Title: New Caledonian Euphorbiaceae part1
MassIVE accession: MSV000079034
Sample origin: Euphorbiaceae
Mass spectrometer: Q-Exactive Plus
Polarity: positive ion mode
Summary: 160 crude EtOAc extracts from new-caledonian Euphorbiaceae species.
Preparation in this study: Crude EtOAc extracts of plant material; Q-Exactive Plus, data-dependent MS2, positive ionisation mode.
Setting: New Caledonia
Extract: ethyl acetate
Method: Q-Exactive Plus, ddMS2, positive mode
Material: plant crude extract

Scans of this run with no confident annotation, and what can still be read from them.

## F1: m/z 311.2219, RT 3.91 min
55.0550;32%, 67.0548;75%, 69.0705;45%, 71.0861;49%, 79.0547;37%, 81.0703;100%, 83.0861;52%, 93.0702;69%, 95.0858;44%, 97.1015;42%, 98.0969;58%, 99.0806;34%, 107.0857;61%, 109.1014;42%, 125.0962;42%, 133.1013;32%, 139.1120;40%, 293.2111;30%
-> By mass alone: 109.1014 C8H13+, 107.0857 C8H11+, 98.0969 C6H12N+, 97.1015 C7H13+, 95.0858 C7H11+, 93.0702 C7H9+, 83.0861 C6H11+, 81.0703 C6H9+, 79.0547 C6H7+, 71.0861 C5H11+, 69.0705 C5H9+, 67.0548 C5H7+, 55.0550 C4H7+. No confident formula. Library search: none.

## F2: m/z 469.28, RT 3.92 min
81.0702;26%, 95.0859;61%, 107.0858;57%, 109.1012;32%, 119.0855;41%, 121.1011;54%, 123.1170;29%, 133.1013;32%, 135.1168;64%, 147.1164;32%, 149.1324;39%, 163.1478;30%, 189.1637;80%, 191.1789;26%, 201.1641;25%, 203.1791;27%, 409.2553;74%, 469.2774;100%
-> By mass alone: 163.1478 C12H19+, 149.1324 C11H17+, 123.1170 C9H15+, 119.0855 C9H11+, 109.1012 C8H13+, 107.0858 C8H11+, 95.0859 C7H11+, 81.0702 C6H9+. No confident formula. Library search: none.

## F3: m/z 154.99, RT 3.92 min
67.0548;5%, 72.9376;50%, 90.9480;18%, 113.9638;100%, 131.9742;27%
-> Reads as inorganic or metal-containing ion.

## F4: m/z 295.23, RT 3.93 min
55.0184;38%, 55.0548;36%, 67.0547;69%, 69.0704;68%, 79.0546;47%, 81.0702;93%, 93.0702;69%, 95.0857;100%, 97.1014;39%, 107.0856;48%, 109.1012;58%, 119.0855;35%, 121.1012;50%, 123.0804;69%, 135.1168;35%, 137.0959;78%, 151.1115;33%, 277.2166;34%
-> By mass alone: 95.0857 C7H11+, 93.0702 C7H9+, 81.0702 C6H9+, 79.0546 C6H7+, 69.0704 C5H9+, 67.0547 C5H7+, 55.0548 C4H7+, 55.0184 C3H3O+. No confident formula. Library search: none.

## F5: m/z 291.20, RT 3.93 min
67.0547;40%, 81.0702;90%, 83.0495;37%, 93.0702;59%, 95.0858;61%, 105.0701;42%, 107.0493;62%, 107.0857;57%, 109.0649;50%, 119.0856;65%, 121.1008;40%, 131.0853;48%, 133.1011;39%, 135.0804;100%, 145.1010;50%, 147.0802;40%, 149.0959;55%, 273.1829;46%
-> By mass alone: 83.0495 C5H7O+, 81.0702 C6H9+, 67.0547 C5H7+. No confident formula. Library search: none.

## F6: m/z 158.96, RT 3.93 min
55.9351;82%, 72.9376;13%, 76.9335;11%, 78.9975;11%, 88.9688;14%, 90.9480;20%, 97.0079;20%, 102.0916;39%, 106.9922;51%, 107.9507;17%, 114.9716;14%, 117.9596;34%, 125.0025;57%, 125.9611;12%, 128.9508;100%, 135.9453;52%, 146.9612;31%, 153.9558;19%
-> Reads as inorganic or metal-containing ion.

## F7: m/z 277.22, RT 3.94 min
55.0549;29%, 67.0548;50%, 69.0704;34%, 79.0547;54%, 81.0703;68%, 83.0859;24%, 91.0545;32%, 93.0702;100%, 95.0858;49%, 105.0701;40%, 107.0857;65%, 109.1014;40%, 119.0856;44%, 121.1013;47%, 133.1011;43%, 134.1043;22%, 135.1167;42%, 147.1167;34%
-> By mass alone: 69.0704 C5H9+, 67.0548 C5H7+, 55.0549 C4H7+. No confident formula. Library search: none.

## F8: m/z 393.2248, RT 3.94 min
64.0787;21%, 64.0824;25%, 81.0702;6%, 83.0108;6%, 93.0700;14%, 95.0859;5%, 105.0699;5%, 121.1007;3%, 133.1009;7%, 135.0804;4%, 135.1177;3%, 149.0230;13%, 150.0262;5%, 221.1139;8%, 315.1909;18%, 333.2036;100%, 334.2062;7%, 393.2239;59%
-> By mass alone: 93.0700 C7H9+, 81.0702 C6H9+. No confident formula. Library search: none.

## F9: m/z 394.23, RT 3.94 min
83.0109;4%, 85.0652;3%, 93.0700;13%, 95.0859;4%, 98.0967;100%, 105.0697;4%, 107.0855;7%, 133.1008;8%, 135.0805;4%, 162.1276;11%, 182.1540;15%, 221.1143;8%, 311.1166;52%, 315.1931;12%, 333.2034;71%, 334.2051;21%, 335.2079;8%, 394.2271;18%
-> By mass alone: 162.1276 C11H16N+, 107.0855 C8H11+, 98.0967 C6H12N+, 93.0700 C7H9+. No confident formula. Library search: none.

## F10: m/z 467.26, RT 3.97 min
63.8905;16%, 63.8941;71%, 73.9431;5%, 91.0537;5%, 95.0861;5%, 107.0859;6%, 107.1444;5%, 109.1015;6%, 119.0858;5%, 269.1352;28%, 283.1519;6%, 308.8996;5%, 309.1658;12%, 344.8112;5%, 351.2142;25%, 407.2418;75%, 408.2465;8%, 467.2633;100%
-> By mass alone: 119.0858 C9H11+, 109.1015 C8H13+, 107.0859 C8H11+, 95.0861 C7H11+, 91.0537 C7H7+. No confident formula. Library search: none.

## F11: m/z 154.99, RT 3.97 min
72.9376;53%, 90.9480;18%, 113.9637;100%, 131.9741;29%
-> Reads as inorganic or metal-containing ion.

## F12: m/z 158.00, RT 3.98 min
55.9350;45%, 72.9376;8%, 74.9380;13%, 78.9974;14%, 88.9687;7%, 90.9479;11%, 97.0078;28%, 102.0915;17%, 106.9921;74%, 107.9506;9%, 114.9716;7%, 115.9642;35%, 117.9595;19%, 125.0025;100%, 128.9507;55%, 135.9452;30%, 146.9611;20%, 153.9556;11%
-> Reads as inorganic or metal-containing ion.

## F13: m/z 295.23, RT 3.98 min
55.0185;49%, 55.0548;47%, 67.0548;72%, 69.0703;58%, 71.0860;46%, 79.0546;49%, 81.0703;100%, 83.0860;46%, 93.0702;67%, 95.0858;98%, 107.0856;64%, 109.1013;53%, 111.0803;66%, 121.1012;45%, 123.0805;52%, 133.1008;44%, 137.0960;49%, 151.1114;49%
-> By mass alone: 95.0858 C7H11+, 93.0702 C7H9+, 83.0860 C6H11+, 81.0703 C6H9+, 79.0546 C6H7+, 71.0860 C5H11+, 69.0703 C5H9+, 67.0548 C5H7+, 55.0548 C4H7+, 55.0185 C3H3O+. No confident formula. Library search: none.

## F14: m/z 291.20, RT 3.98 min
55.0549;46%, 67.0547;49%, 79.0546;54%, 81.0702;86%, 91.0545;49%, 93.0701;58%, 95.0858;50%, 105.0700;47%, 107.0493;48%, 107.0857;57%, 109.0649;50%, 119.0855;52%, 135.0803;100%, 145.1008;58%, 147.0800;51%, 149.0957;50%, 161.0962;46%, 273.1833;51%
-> By mass alone: 91.0545 C7H7+, 81.0702 C6H9+, 79.0546 C6H7+, 67.0547 C5H7+, 55.0549 C4H7+. Commonly read as 91.0545 (benzyl or tropylium), though other structures fit. No confident formula. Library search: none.

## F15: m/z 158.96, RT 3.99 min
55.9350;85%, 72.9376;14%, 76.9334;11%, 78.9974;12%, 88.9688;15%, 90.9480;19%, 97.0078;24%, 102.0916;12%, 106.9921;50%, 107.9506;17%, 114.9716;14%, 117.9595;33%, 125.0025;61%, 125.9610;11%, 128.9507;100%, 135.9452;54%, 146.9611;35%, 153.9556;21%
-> Reads as inorganic or metal-containing ion.
